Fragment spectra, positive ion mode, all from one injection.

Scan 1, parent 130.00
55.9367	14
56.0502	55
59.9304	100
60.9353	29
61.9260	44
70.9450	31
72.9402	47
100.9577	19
Reads as inorganic or metal-containing ion. This scan alone may not settle the call. Estimated probability 0.78. Observed at 7.9 min.

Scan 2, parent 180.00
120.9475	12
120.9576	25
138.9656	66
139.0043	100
Reads as inorganic or metal-containing ion. This scan alone may not settle the call. Estimated probability 0.78. Observed at 7.9 min.

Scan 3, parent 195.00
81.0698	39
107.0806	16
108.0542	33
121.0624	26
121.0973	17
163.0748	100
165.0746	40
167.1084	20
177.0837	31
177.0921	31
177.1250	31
No confident match or formula. Observed at 7.9 min.

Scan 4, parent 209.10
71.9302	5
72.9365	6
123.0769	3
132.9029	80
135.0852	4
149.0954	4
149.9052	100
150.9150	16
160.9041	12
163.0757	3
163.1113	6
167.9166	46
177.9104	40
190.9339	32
Reads as inorganic or metal-containing ion. Estimated probability 0.80. Observed at 7.9 min.

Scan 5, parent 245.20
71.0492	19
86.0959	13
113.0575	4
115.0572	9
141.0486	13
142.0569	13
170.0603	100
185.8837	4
Reads as inorganic or metal-containing ion. This scan alone may not settle the call. Estimated probability 0.78. Observed at 7.9 min.

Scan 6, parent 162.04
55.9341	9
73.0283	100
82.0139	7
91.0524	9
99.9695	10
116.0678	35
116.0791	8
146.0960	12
Fragments with one fitting formula: 73.0283 C3H5O2+. Observed at 7.9 min.

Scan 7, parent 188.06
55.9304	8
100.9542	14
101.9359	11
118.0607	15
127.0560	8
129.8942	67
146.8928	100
Reads as inorganic or metal-containing ion. Estimated probability 0.80. Observed at 7.9 min.

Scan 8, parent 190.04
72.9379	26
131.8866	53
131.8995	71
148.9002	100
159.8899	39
Reads as inorganic or metal-containing ion. This scan alone may not settle the call. Estimated probability 0.78. Observed at 8.0 min.

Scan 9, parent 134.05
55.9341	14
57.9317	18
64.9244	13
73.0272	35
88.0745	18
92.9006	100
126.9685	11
Reads as inorganic or metal-containing ion. This scan alone may not settle the call. Estimated probability 0.78. Observed at 8.0 min.

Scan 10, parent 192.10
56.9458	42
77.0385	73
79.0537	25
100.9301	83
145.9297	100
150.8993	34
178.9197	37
Reads as inorganic or metal-containing ion. This scan alone may not settle the call. Estimated probability 0.78. Observed at 8.0 min.

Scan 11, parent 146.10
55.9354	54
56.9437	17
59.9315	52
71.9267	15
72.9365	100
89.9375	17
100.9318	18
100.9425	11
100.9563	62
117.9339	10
Reads as inorganic or metal-containing ion. Estimated probability 0.80. Observed at 8.0 min.

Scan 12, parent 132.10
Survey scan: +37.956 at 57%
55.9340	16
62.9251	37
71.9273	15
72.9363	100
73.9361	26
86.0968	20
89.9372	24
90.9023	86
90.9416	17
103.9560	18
No confident match or formula. Observed at 8.0 min.

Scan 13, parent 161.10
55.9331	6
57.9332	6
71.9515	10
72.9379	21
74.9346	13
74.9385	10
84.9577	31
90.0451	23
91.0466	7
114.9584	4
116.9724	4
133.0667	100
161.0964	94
Reads as inorganic or metal-containing ion. This scan alone may not settle the call. Estimated probability 0.78. Observed at 8.0 min.

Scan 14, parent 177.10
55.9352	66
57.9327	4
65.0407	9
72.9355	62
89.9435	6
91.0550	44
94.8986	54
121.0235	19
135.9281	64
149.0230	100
Reads as inorganic or metal-containing ion. This scan alone may not settle the call. Estimated probability 0.78. Observed at 8.0 min.

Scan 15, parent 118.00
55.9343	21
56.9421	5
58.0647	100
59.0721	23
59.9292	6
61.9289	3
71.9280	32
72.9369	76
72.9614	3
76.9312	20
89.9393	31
Reads as inorganic or metal-containing ion. Estimated probability 0.80. Observed at 8.0 min.

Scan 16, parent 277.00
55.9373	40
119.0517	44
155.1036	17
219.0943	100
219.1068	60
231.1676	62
Reads as inorganic or metal-containing ion. This scan alone may not settle the call. Estimated probability 0.78. Observed at 8.0 min.

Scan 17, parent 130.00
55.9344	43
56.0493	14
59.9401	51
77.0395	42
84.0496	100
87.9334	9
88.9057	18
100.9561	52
Reads as inorganic or metal-containing ion. This scan alone may not settle the call. Estimated probability 0.78. Observed at 8.0 min.

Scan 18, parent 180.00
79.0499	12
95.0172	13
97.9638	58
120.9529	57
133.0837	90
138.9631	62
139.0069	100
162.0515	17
Reads as inorganic or metal-containing ion. This scan alone may not settle the call. Estimated probability 0.78. Observed at 8.0 min.

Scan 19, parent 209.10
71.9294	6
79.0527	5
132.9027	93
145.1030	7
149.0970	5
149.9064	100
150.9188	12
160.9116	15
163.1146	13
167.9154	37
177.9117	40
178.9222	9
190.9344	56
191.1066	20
Reads as inorganic or metal-containing ion. Estimated probability 0.80. Observed at 8.0 min.

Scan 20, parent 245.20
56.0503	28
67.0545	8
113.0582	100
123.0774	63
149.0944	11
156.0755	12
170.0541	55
Reads as inorganic or metal-containing ion. This scan alone may not settle the call. Estimated probability 0.78. Observed at 8.0 min.

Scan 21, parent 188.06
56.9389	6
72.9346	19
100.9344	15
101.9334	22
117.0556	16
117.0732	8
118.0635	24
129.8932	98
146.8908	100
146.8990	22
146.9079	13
Reads as inorganic or metal-containing ion. Estimated probability 0.80. Observed at 8.0 min.

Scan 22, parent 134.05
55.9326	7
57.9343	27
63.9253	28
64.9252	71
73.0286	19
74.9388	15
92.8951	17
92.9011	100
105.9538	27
Reads as inorganic or metal-containing ion. Estimated probability 0.80. Observed at 8.0 min.

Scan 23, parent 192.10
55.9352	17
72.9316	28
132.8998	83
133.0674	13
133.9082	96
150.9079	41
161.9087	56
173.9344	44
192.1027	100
Reads as inorganic or metal-containing ion. This scan alone may not settle the call. Estimated probability 0.78. Observed at 8.0 min.

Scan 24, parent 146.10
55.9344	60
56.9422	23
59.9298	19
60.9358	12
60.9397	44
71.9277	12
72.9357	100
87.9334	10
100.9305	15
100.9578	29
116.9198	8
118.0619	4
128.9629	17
Reads as inorganic or metal-containing ion. Estimated probability 0.80. Observed at 8.0 min.

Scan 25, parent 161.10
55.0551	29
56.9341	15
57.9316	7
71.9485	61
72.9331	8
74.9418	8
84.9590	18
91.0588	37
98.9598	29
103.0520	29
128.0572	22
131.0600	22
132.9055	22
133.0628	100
Reads as inorganic or metal-containing ion. This scan alone may not settle the call. Estimated probability 0.78. Observed at 8.0 min.

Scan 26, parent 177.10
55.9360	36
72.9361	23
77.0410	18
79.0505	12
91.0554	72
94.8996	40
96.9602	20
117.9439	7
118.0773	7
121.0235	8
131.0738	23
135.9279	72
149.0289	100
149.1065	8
Reads as inorganic or metal-containing ion. This scan alone may not settle the call. Estimated probability 0.78. Observed at 8.0 min.

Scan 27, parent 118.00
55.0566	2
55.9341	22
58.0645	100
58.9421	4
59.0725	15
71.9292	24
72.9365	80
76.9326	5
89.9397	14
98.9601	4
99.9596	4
Reads as inorganic or metal-containing ion. Estimated probability 0.80. Observed at 8.0 min.

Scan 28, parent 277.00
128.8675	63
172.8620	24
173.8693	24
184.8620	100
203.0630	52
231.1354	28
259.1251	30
Reads as inorganic or metal-containing ion. This scan alone may not settle the call. Estimated probability 0.78. Observed at 8.0 min.

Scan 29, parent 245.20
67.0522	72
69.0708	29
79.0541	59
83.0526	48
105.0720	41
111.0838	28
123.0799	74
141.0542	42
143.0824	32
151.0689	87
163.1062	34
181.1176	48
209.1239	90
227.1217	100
Reads as inorganic or metal-containing ion. This scan alone may not settle the call. Estimated probability 0.78. Observed at 8.0 min.

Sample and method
Species: Mus musculus
Acquired on: ABI Sciex 5600 TripleTOF
Sample: material: serum; genotype: wild type; treatment: none (chow diet); chromatography: Reversed phase; ACQUITY UPLC BEH C18 (100 x 2.1mm,1.7um)
Project: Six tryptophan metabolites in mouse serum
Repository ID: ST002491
